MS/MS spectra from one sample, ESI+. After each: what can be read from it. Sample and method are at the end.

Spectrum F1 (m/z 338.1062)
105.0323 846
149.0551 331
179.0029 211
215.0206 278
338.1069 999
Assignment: [M+Na]+ of C18H18O5; best candidate, uncertain: Diethylene glycol dibenzoate, O=C(OCCOCCOC(=O)c1ccccc1)c1ccccc1. The selected precursor is its M+1 isotope peak. Estimated probability 0.63. Eluted at 160 s.

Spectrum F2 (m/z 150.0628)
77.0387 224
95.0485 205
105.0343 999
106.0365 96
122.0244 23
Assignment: Composition C9H9O2+; not identified further. The selected precursor is its M+1 isotope peak. Estimated probability 0.97. Eluted at 100 s.

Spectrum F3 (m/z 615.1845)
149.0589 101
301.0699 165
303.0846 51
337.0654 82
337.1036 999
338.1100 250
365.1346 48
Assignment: Ranked ion formulas (unconfirmed): C34H31O11+ (100% of fragment height). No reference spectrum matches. Eluted at 161 s.

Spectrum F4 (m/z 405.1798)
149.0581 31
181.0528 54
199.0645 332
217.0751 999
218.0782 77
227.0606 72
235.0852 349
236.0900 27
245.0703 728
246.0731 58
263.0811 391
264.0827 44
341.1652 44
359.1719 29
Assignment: Ranked ion formulas (unconfirmed): C19H25N4O6+ (100% of fragment height). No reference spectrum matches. Eluted at 60 s.

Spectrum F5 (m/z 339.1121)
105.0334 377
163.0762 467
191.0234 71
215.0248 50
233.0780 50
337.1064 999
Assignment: [M+Na]+ of C18H18O5; best candidate, uncertain: Diethylene glycol dibenzoate, O=C(OCCOCCOC(=O)c1ccccc1)c1ccccc1. The selected precursor is its M+2 isotope peak. Estimated probability 0.70. Eluted at 26 s.

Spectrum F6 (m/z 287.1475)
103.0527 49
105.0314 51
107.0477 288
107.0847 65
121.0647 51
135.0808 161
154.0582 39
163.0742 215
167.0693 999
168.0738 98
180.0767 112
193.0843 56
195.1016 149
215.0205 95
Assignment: Fragments: 167.0693 C9H11O3+, 135.0808 C9H11O+, 107.0477 C7H7O+. [M+H]+ of C14H22O6; best candidate, uncertain: COc1cc(CCCO)cc(OC)c1OC(CO)CO. Estimated probability 0.63. Eluted at 182 s.
Ranked candidates for C14H22O6 [M+H]+: 0.63 COc1cc(CCCO)cc(OC)c1OC(CO)CO; 0.37 something else

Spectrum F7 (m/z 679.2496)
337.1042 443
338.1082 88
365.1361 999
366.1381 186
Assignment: Ranked ion formulas (unconfirmed): C29H43O18+ (100% of fragment height). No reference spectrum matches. Eluted at 76 s.

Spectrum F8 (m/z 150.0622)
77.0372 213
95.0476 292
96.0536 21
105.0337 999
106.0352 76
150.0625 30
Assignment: Composition C9H9O2+; not identified further. The selected precursor is its M+1 isotope peak. Estimated probability 0.91. Eluted at 162 s.

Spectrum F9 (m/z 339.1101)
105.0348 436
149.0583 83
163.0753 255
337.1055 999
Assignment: Likely Diethylene glycol dibenzoate, O=C(OCCOCCOC(=O)c1ccccc1)c1ccccc1 (C18H18O5, [M+Na]+). The selected precursor is its M+2 isotope peak. Estimated probability 0.70. Eluted at 12 s.

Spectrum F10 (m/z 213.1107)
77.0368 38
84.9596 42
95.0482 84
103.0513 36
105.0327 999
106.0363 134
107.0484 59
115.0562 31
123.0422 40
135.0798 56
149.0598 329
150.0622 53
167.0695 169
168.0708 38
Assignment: Losses from the precursor: C2H6O to 167.0695. Assigned ions: 167.0695 C9H11O3+, 149.0598 C9H9O2+, 135.0798 C9H11O+, 107.0484 C7H7O+, 105.0327 C7H5O+, 95.0482 C6H7O+. Ion C11H17O4+, likely [M+H]+ of C11H16O4; structure open. Estimated probability 0.86. Eluted at 146 s.
Ranked candidates for C11H16O4 [M+H]+: 0.11 4-(3-hydroxypropyl)-2,6-dimethoxyphenol, COc1cc(CCCO)cc(OC)c1O; 0.04 2-[2-hydroxyethoxy(phenyl)methoxy]ethanol, OCCOC(OCCO)c1ccccc1; 0.85 something else

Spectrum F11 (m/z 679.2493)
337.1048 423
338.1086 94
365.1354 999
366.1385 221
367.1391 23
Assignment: Ranked ion formulas (unconfirmed): C29H43O18+ (100% of fragment height). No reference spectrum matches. Eluted at 109 s.

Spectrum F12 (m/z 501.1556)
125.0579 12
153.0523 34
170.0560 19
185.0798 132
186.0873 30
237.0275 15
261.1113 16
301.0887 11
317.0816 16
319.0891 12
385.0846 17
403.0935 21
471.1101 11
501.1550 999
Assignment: [M+Na]+ of C20H30O13; a weak lead is Kelampayoside A, COc1cc(OC2OC(COC3OCC(O)(CO)C3O)C(O)C(O)C2O)cc(OC)c1OC or something close to it. This scan alone may not settle the call. Estimated probability 0.55. Eluted at 149 s.

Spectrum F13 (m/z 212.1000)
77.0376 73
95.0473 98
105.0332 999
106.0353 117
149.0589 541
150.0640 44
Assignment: Likely 2-(2-Hydroxyethoxy)ethyl benzoate, O=C(OCCOCCO)c1ccccc1 (C11H14O4, [M+H]+). The selected precursor is its M+1 isotope peak. Estimated probability 0.77. Eluted at 128 s.

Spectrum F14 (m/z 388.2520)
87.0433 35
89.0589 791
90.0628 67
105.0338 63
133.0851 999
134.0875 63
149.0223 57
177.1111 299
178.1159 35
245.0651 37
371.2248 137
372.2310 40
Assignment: Losses from the precursor: NH3 to 371.2248. Assigned ions: 133.0851 C6H13O3+, 89.0589 C4H9O2+. Likely Octaethylene glycol, OCCOCCOCCOCCOCCOCCOCCOCCO (C16H34O9, [M+NH4]+). Likely class: Organooxygen compounds. Estimated probability 0.88. Eluted at 168 s.
Ranked candidates for C16H34O9 [M+NH4]+: 0.88 Octaethylene glycol, OCCOCCOCCOCCOCCOCCOCCOCCO; 0.12 something else

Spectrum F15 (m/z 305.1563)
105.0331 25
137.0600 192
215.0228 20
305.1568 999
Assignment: Likely Hexaethylene glycol, OCCOCCOCCOCCOCCOCCO (C12H26O7, [M+Na]+). Another ion of the same compound would help confirm this. Estimated probability 0.79. Eluted at 123 s.

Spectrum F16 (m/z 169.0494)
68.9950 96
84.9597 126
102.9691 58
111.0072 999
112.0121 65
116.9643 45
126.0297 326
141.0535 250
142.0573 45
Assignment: Losses from the precursor: CO to 141.0535. Fragment formulas: 141.0535 C7H9O3+, 111.0072 C5H3O3+, 68.9950 C3HO2+. [M+H]+ of C8H8O4; best candidate, uncertain: 2,6-Dimethoxyquinone, COC1=CC(=O)C=C(OC)C1=O. Estimated probability 0.60. Eluted at 104 s.
Ranked candidates for C8H8O4 [M+H]+: 0.60 2,6-Dimethoxyquinone, COC1=CC(=O)C=C(OC)C1=O; 0.14 2,5-Dimethoxy-1,4-benzoquinone, COC1=CC(=O)C(OC)=CC1=O; 0.05 4,5-dimethoxycyclohexa-3,5-diene-1,2-dione, COC1=CC(=O)C(=O)C=C1OC; 0.04 3,5-dimethoxycyclohexa-3,5-diene-1,2-dione, COC1=CC(=O)C(=O)C(OC)=C1; 0.17 something else

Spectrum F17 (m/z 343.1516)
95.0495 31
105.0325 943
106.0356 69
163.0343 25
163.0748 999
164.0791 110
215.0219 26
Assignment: Assigned ions: 163.0748 C10H11O2+, 105.0325 C7H5O+. [M+H]+ of C20H22O5; best candidate, uncertain: Di(propylene glycol) dibenzoate, CC(COCC(C)OC(=O)c1ccccc1)OC(=O)c1ccccc1. Likely class: Benzene and substituted derivatives. Estimated probability 0.61. Eluted at 167 s.
Ranked candidates for C20H22O5 [M+H]+: 0.61 Di(propylene glycol) dibenzoate, CC(COCC(C)OC(=O)c1ccccc1)OC(=O)c1ccccc1; 0.11 2-(2-benzoyloxypropoxy)propyl benzoate, CC(COC(=O)c1ccccc1)OCC(C)OC(=O)c1ccccc1; 0.10 3-(3-benzoyloxypropoxy)propyl benzoate, O=C(OCCCOCCCOC(=O)c1ccccc1)c1ccccc1; 0.09 2-(1-benzoyloxypropan-2-yloxy)propyl benzoate, CC(COC(=O)c1ccccc1)OC(C)COC(=O)c1ccccc1; 0.09 something else

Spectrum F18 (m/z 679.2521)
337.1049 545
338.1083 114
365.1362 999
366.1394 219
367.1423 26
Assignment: Ranked ion formulas (unconfirmed): C40H39O10+ (100% of fragment height). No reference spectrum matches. Eluted at 9 s.

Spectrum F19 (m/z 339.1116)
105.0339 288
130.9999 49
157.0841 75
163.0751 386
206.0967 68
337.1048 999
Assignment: Likely Diethylene glycol dibenzoate, O=C(OCCOCCOC(=O)c1ccccc1)c1ccccc1 (C18H18O5, [M+Na]+). The selected precursor is its M+2 isotope peak. Estimated probability 0.76. Eluted at 52 s.

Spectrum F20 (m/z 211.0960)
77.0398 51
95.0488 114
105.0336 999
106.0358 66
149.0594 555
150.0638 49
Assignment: Likely 2-(2-Hydroxyethoxy)ethyl benzoate, O=C(OCCOCCO)c1ccccc1 (C11H14O4, [M+H]+). Likely class: Benzene and substituted derivatives. Estimated probability 0.75. Eluted at 70 s.
Ranked candidates for C11H14O4 [M+H]+: 0.75 2-(2-Hydroxyethoxy)ethyl benzoate, O=C(OCCOCCO)c1ccccc1; 0.25 something else

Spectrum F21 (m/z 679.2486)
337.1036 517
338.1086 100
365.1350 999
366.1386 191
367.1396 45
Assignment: Ranked ion formulas (unconfirmed): C29H43O18+ (96% of fragment height). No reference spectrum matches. Eluted at 139 s.

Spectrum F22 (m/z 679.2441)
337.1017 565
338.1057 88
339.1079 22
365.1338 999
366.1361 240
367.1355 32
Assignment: Ranked ion formulas (unconfirmed): C29H43O18+ (96% of fragment height). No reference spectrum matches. Eluted at 184 s.

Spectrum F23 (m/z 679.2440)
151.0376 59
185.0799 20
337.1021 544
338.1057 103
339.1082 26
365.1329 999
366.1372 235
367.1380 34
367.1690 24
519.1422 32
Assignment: Ranked ion formulas (unconfirmed): C29H43O18+ (95% of fragment height). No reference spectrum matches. Eluted at 189 s.

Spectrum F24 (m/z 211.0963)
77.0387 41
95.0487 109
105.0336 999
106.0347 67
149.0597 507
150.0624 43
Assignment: Main product ions: 149.0597 C9H9O2+, 105.0336 C7H5O+. Likely 2-(2-Hydroxyethoxy)ethyl benzoate, O=C(OCCOCCO)c1ccccc1 (C11H14O4, [M+H]+). Estimated probability 0.75. Eluted at 103 s.
Ranked candidates for C11H14O4 [M+H]+: 0.75 2-(2-Hydroxyethoxy)ethyl benzoate, O=C(OCCOCCO)c1ccccc1; 0.25 something else

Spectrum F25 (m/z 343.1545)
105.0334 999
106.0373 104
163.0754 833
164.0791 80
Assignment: Fragment formulas: 163.0754 C10H11O2+, 105.0334 C7H5O+. [M+H]+ of C20H22O5; best candidate, uncertain: Di(propylene glycol) dibenzoate, CC(COCC(C)OC(=O)c1ccccc1)OC(=O)c1ccccc1. Estimated probability 0.61. Eluted at 6 s.
Ranked candidates for C20H22O5 [M+H]+: 0.61 Di(propylene glycol) dibenzoate, CC(COCC(C)OC(=O)c1ccccc1)OC(=O)c1ccccc1; 0.11 2-(2-benzoyloxypropoxy)propyl benzoate, CC(COC(=O)c1ccccc1)OCC(C)OC(=O)c1ccccc1; 0.10 3-(3-benzoyloxypropoxy)propyl benzoate, O=C(OCCCOCCCOC(=O)c1ccccc1)c1ccccc1; 0.09 2-(1-benzoyloxypropan-2-yloxy)propyl benzoate, CC(COC(=O)c1ccccc1)OC(C)COC(=O)c1ccccc1; 0.09 something else

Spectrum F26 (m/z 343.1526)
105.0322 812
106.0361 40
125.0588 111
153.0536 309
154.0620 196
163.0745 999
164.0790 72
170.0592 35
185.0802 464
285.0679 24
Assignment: Fragments: 185.0802 C9H13O4+, 163.0745 C10H11O2+, 153.0536 C8H9O3+, 125.0588 C7H9O2+, 105.0322 C7H5O+. Ion C20H23O5+, likely [M+H]+ of C20H22O5; structure open. Estimated probability 0.83. Eluted at 135 s.
Ranked candidates for C20H22O5 [M+H]+: 0.30 Di(propylene glycol) dibenzoate, CC(COCC(C)OC(=O)c1ccccc1)OC(=O)c1ccccc1; 0.19 2-(2-benzoyloxypropoxy)propyl benzoate, CC(COC(=O)c1ccccc1)OCC(C)OC(=O)c1ccccc1; 0.10 3-(3-benzoyloxypropoxy)propyl benzoate, O=C(OCCCOCCCOC(=O)c1ccccc1)c1ccccc1; 0.06 2-(1-benzoyloxypropan-2-yloxy)propyl benzoate, CC(COC(=O)c1ccccc1)OC(C)COC(=O)c1ccccc1; 0.35 something else

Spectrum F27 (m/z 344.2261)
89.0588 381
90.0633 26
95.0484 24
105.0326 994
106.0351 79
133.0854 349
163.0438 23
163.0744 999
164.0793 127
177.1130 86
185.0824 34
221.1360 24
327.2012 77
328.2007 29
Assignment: Peaks explained: 163.0744 C10H11O2+, 105.0326 C7H5O+. Likely heptaethylene glycol, OCCOCCOCCOCCOCCOCCOCCO (C14H30O8, [M+NH4]+). Estimated probability 0.89. Eluted at 157 s.
Ranked candidates for C14H30O8 [M+NH4]+: 0.89 heptaethylene glycol, OCCOCCOCCOCCOCCOCCOCCO; 0.11 something else

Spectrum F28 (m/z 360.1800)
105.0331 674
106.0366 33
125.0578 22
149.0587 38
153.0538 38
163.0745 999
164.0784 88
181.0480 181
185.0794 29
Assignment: Fragments: 181.0480 C9H9O4+, 163.0745 C10H11O2+, 105.0331 C7H5O+. [M+NH4]+ of C20H22O5; best candidate, uncertain: Di(propylene glycol) dibenzoate, CC(COCC(C)OC(=O)c1ccccc1)OC(=O)c1ccccc1. Likely class: Benzene and substituted derivatives. Estimated probability 0.62. Eluted at 136 s.
Ranked candidates for C20H22O5 [M+NH4]+: 0.62 Di(propylene glycol) dibenzoate, CC(COCC(C)OC(=O)c1ccccc1)OC(=O)c1ccccc1; 0.14 2-(2-benzoyloxypropoxy)propyl benzoate, CC(COC(=O)c1ccccc1)OCC(C)OC(=O)c1ccccc1; 0.06 2-(1-benzoyloxypropan-2-yloxy)propyl benzoate, CC(COC(=O)c1ccccc1)OC(C)COC(=O)c1ccccc1; 0.04 3-(3-benzoyloxypropoxy)propyl benzoate, O=C(OCCCOCCCOC(=O)c1ccccc1)c1ccccc1; 0.14 something else

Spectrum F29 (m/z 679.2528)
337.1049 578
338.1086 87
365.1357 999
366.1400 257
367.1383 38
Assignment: Ranked ion formulas (unconfirmed): C40H39O10+ (96% of fragment height). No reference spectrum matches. Eluted at 44 s.

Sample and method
Species: Homo sapiens
Mass spectrometer: maXis
Study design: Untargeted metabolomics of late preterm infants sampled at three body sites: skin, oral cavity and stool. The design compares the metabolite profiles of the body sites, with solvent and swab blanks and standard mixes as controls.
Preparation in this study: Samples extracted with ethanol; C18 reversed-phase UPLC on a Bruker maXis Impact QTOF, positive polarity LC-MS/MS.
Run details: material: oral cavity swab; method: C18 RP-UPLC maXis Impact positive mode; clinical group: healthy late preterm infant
